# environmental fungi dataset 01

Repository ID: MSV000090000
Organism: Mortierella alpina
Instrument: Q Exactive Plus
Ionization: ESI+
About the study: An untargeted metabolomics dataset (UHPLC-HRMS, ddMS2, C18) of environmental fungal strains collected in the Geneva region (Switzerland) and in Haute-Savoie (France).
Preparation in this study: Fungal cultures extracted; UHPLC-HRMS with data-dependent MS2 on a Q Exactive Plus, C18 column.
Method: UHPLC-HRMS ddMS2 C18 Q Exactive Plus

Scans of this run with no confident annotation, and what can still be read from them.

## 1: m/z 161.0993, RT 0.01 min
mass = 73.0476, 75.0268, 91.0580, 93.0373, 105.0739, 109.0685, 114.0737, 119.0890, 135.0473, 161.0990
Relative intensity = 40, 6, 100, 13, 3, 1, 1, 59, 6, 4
No confident match or formula.

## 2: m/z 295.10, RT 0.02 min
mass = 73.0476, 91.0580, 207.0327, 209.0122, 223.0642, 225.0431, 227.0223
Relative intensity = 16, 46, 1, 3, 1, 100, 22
Reads as siloxane background ion.

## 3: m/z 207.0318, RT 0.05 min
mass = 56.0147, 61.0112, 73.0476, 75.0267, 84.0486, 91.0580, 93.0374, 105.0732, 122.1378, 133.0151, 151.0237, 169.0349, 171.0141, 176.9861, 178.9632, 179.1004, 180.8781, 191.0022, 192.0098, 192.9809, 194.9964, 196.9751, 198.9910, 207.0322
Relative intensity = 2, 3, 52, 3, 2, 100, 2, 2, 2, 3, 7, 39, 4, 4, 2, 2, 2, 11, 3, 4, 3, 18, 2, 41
Reads as metal adduct ion. This scan alone may not settle the call.
